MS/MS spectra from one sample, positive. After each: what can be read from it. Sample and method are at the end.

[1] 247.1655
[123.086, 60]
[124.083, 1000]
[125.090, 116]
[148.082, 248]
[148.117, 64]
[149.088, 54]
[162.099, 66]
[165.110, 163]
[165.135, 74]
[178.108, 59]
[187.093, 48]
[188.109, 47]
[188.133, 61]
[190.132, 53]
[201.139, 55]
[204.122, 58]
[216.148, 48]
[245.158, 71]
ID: The ion is C12H19N6+. A better scan would help confirm this. Some main peaks are unassigned, so the spectrum may be mixed. Observed at 12.3 min.

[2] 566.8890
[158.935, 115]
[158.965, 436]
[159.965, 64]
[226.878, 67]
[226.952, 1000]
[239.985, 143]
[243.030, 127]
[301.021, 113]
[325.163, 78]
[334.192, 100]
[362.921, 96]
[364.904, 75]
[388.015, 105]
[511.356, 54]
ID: Likely salt cluster ion: C8O8F12Na5+. Observed at 12.3 min.

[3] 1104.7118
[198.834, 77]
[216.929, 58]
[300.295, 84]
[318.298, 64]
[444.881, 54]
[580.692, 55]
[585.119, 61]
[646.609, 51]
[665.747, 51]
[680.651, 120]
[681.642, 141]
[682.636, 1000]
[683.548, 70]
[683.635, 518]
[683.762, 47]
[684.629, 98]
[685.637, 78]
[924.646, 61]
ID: Ion formula probably C54H107NO19P+. Observed at 12.3 min.
Peaks:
924.646 C48H95NO13P+
683.548 C40H75O8+
682.636 C42H84NO5+
681.642 C43H85O5+
680.651 C43H86NO4+
318.298 C18H40NO3+
Possible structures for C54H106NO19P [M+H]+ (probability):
MIPC-D (C24), CCCCCCCCCCCCCCCCCCCCCC(O)C(O)C(=O)NC(COP(=O)(O)OC1C(O)C(O)C(O)C(O)C1OC1OC(CO)C(O)C(O)C1O)C(O)C(O)CCCCCCCCCCCCCC 0.29
something else 0.71

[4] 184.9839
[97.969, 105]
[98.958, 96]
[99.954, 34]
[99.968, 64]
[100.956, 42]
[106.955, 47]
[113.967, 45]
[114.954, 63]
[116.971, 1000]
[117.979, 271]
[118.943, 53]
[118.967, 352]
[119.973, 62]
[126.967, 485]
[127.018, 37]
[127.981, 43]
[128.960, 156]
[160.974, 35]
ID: Likely inorganic or metal-containing ion. Observed at 12.4 min.

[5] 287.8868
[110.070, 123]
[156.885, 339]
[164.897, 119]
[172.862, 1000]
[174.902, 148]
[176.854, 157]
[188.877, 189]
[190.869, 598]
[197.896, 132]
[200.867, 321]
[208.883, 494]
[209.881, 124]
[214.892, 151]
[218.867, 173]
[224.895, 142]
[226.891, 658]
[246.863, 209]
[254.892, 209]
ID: Ion formula probably C5H4BrN3NaOS2+. Some main peaks are unassigned, so the spectrum may be mixed. Observed at 12.5 min.

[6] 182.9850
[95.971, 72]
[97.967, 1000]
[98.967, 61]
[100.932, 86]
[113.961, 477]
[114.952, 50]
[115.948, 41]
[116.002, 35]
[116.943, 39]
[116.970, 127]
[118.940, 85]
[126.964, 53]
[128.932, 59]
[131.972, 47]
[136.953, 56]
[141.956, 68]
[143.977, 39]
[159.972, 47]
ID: Likely inorganic or metal-containing ion. Observed at 12.5 min.

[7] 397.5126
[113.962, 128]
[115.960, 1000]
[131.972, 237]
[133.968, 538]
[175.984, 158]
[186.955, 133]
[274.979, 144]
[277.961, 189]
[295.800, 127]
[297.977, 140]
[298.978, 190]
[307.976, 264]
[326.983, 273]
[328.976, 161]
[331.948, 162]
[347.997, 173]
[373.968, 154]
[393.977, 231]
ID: Likely inorganic or metal-containing ion. A better scan would help confirm this. Observed at 12.8 min.

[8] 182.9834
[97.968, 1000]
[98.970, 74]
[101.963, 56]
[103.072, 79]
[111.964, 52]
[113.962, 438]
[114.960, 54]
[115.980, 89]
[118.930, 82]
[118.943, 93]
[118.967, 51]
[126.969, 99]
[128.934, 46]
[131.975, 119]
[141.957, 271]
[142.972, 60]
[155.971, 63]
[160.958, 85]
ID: Likely inorganic or metal-containing ion. Observed at 13.1 min.

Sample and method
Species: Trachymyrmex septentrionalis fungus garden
Acquired on: maXis
Study design: Fungus gardens of the ant Trachymyrmex septentrionalis were extracted and profiled by LC-MS/MS for metabolomics. Samples are numbered fungus garden extracts with no explicit treatment groups, alongside methanol blanks and standard mixes.
Extract: DCM:MeOH 2:1
Method: C18 UHPLC, maXis Q-TOF ESI
Material: fungus garden
Dataset: 20180213 NSF FGA metadata MassIVE
MassIVE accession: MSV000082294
